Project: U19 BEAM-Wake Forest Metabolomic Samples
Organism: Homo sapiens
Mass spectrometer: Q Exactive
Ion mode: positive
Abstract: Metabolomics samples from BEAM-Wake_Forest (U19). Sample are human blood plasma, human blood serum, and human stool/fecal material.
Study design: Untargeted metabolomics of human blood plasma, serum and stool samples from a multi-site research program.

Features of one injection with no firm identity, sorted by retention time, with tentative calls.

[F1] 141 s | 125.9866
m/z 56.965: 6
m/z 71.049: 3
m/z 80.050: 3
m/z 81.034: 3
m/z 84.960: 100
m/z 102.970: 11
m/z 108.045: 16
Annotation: Likely calcium adduct ion: CaC3H4NO2+. (p = 0.65)

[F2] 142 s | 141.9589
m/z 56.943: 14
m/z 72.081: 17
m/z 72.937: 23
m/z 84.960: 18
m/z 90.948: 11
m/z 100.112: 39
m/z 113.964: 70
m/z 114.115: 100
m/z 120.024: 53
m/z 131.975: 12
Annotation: Likely iron adduct ion: FeC3H4NO2+. (p = 0.97)

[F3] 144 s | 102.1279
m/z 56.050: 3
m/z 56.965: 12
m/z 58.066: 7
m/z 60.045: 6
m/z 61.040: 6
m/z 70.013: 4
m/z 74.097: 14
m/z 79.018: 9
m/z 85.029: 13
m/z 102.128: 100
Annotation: Ion C6H16N+, likely [M+H]+ of C6H15N; structure open.

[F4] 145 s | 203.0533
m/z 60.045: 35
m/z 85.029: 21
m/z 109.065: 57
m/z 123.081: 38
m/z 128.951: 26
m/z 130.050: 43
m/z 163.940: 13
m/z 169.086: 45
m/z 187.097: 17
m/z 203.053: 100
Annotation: Low-mass fragments fit 130.050 C5H8NO3+, 85.029 C4H5O2+, 60.045 C2H6NO+.

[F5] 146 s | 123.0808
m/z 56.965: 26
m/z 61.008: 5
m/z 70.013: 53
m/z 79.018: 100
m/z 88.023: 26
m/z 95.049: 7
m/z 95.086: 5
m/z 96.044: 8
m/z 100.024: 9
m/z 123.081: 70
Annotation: Ion C8H11O+, likely [M+H]+ of C8H10O; structure open.

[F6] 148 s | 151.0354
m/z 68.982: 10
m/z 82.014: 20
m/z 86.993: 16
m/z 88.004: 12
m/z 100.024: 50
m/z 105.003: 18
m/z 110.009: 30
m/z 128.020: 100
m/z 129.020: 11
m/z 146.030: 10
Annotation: Likely magnesium adduct ion: MgC5H7N2O2+. (p = 0.79)

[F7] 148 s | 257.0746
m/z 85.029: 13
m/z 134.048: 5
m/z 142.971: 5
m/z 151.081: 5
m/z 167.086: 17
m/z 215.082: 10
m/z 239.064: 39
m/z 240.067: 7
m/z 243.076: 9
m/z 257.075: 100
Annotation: Tentative composition C14H13N2OS+. A better scan would help confirm this.

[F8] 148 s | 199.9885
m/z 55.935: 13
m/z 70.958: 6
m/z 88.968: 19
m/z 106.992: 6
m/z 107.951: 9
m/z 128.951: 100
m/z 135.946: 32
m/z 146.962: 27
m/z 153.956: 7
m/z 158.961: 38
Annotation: Likely inorganic or metal-containing ion. (p = 0.80)

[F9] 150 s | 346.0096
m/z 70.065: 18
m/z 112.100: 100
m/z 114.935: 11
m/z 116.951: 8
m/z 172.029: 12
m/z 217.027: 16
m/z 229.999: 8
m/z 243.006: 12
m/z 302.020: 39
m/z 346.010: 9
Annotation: Likely iron adduct ion: FeC10H14N2O8+. A better scan would help confirm this. (p = 0.70)

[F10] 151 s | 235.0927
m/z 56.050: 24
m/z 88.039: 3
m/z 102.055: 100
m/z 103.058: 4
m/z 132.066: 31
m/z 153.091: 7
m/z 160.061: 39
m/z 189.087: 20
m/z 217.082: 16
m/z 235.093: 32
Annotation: [M+H]+ of C8H14N2O6, probably Ethylenediaminetriacetic acid, O=C(O)CNCCN(CC(=O)O)CC(=O)O. (p = 0.71).
Structure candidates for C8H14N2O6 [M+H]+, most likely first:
  71% Ethylenediaminetriacetic acid, O=C(O)CNCCN(CC(=O)O)CC(=O)O
  29% none of these
Peak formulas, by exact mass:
  56.050 C3H6N+
  102.055 C4H8NO2+ from *CCNCC(=O)O
  132.066 C5H10NO3+
  160.061 C6H10NO4+ from *CCN(CC(=O)O)CC(=O)O
  189.087 C7H13N2O4+ (loss of CH2O2)
  217.082 C8H13N2O5+ (loss of H2O)
  235.093 C8H15N2O6+ precursor

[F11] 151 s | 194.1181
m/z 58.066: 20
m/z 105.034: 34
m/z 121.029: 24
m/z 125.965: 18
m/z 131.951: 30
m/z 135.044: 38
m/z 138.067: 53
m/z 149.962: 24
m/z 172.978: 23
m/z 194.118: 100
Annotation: Tentative composition C11H16NO2+. A better scan would help confirm this.

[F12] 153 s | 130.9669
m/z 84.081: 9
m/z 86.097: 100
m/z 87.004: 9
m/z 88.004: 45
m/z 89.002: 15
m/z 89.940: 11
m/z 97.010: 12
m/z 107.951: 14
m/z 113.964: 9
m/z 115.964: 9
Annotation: Unassigned.

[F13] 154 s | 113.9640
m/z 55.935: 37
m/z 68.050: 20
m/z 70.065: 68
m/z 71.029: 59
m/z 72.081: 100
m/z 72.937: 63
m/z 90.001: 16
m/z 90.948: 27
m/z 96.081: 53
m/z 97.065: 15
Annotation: Likely iron adduct ion: FeC2H4NO+. A better scan would help confirm this. (p = 0.95)

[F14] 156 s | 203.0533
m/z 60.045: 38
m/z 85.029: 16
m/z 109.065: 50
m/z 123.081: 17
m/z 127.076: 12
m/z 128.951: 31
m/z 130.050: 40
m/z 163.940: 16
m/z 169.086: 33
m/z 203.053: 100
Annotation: Low-mass fragments fit 130.050 C5H8NO3+, 85.029 C4H5O2+, 60.045 C2H6NO+.

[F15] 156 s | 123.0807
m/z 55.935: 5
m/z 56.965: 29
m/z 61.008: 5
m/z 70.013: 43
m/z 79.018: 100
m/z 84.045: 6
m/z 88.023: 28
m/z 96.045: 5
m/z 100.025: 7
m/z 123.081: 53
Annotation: The ion is C8H11O+. Possibly formed in the source.
